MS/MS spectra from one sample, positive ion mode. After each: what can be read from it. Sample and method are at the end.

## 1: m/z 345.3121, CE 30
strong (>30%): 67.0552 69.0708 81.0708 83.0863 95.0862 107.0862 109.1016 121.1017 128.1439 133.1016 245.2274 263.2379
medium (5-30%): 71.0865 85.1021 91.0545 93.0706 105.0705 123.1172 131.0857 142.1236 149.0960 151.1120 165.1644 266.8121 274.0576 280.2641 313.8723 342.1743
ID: Fragments: 133.1016 C10H13+, 128.1439 C8H18N+, 109.1016 C8H13+, 81.0708 C6H9+. Tentative composition C19H41N2O3+.
Possible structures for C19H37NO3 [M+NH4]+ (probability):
Ala-C16:0, CCCCCCCCCCCCCCCC(=O)NC(C)C(=O)O: 0.16
something else: 0.84

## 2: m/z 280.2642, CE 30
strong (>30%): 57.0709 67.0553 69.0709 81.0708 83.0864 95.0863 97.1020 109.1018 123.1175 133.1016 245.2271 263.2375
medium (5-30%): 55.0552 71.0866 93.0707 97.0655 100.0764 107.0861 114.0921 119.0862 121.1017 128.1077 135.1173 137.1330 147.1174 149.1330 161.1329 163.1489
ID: Mass differences fit NH3 to 263.2375, H2O + NH3 to 245.2271. Fragment formulas: 95.0863 C7H11+, 81.0708 C6H9+. Tentatively the lipid FA 18:2 amide (C18H33NO, [M+H]+).

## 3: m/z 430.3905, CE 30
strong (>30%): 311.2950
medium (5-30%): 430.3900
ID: Tentative composition C25H52NO4+. A better scan would help confirm this.

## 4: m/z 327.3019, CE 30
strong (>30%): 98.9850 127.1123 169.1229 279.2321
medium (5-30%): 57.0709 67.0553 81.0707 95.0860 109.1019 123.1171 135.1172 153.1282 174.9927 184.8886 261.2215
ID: Fragments with one fitting formula: 169.1229 C10H17O2+, 135.1172 C10H15+, 127.1123 C8H15O+.

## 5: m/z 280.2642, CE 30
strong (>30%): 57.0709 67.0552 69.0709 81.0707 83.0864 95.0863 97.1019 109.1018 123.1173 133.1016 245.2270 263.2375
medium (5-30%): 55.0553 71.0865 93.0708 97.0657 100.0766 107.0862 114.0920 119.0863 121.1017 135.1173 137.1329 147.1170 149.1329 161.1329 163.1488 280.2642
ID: Mass differences fit NH3 to 263.2375, H2O + NH3 to 245.2270. Peaks explained: 95.0863 C7H11+, 81.0707 C6H9+. Tentatively the lipid FA 18:2 amide (C18H33NO, [M+H]+).

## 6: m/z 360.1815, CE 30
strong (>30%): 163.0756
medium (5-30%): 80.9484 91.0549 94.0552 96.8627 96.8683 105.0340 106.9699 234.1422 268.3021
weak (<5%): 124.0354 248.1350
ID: Fragments: 163.0756 C10H11O2+, 105.0340 C7H5O+, 91.0549 C7H7+. Tentative composition C20H26NO5+.

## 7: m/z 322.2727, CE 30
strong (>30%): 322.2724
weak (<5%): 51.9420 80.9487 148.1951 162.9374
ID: The ion is C18H37NNaO2+. This ion alone may not settle the call.

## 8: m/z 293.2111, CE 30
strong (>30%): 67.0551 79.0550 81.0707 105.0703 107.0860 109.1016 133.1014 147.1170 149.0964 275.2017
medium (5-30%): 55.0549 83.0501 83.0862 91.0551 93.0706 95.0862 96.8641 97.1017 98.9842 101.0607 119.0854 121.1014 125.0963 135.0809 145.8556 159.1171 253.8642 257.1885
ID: Mass differences fit H2O to 275.2017. Fragment formulas: 275.2017 C18H27O2+, 149.0964 C10H13O+, 147.1170 C11H15+, 107.0860 C8H11+, 79.0550 C6H7+, 67.0551 C5H7+. Tentatively the lipid FA 18:4;O (C18H28O3, [M+H]+).

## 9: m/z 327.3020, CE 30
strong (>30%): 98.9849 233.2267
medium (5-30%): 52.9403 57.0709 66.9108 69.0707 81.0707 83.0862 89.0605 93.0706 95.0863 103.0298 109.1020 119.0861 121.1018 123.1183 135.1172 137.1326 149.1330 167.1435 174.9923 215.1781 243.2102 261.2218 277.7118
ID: Fragments with one fitting formula: 135.1172 C10H15+, 121.1018 C9H13+, 95.0863 C7H11+.

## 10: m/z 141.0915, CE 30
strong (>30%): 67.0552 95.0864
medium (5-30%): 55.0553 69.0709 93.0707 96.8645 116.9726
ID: Mass differences fit CH2O2 to 95.0864. Assigned ions: 95.0864 C7H11+, 93.0707 C7H9+, 69.0709 C5H9+, 67.0552 C5H7+. Likely formula C8H12O2 ([M+H]+, ion C8H13O2+).

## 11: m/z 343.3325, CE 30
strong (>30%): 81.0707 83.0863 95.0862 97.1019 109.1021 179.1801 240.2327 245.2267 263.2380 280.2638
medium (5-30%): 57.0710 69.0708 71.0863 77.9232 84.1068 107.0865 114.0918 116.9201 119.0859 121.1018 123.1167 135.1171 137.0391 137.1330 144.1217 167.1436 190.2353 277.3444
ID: Fragments with one fitting formula: 109.1021 C8H13+, 95.0862 C7H11+, 81.0707 C6H9+. Ranked ion formulas (unconfirmed): C20H43N2O2+ (score 0.31, explains 65%).

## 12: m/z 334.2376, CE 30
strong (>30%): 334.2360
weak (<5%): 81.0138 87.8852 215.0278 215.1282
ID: The ion is C18H33NNaO3+. This ion alone may not settle the call.

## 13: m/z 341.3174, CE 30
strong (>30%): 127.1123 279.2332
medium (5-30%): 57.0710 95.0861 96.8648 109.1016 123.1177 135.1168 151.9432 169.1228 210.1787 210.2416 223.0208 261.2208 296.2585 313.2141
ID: Fragments with one fitting formula: 127.1123 C8H15O+, 109.1016 C8H13+, 95.0861 C7H11+. Ranked ion formulas (unconfirmed): C20H41N2O2+ (score 0.18, explains 36%).

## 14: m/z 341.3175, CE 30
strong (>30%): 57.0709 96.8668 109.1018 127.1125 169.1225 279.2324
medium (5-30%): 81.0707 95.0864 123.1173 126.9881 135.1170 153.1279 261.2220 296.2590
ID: Main product ions: 169.1225 C10H17O2+, 135.1170 C10H15+, 127.1125 C8H15O+, 109.1018 C8H13+, 81.0707 C6H9+, 57.0709 C4H9+. Tentative composition C20H41N2O2+.

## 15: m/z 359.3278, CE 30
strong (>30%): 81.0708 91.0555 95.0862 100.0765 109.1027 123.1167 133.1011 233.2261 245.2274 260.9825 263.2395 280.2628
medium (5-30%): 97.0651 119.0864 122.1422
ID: Tentative composition C20H43N2O3+. The call may need more than this one scan.

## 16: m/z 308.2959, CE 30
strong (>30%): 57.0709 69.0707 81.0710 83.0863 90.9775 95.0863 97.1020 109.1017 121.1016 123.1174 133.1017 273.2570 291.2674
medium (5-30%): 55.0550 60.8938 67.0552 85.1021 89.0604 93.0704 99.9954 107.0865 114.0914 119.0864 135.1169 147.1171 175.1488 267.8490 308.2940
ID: Fragment formulas: 97.1020 C7H13+, 95.0863 C7H11+, 81.0710 C6H9+. Tentatively the lipid FA 20:2 amide (C20H37NO, [M+H]+).

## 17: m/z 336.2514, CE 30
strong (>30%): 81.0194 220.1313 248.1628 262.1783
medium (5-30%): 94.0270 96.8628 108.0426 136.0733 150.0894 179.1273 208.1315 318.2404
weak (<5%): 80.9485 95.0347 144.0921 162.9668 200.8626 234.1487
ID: Ranked ion formulas (unconfirmed): C18H35NNaO3+ (score 0.09, explains 75%).

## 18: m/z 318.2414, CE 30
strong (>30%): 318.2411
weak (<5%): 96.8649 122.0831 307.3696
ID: The ion is C18H33NNaO2+. This ion alone may not settle the call.

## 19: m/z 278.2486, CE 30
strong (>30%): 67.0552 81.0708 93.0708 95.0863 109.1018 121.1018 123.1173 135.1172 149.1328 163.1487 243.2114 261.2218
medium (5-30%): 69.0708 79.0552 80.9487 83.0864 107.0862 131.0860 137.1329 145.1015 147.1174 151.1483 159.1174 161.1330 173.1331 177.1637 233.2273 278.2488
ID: Mass differences fit NH3 to 261.2218, H2O + NH3 to 243.2114, CH3NO to 233.2273. Main product ions: 95.0863 C7H11+, 81.0708 C6H9+. Likely the lipid FA 18:3 amide (C18H31NO, [M+H]+).
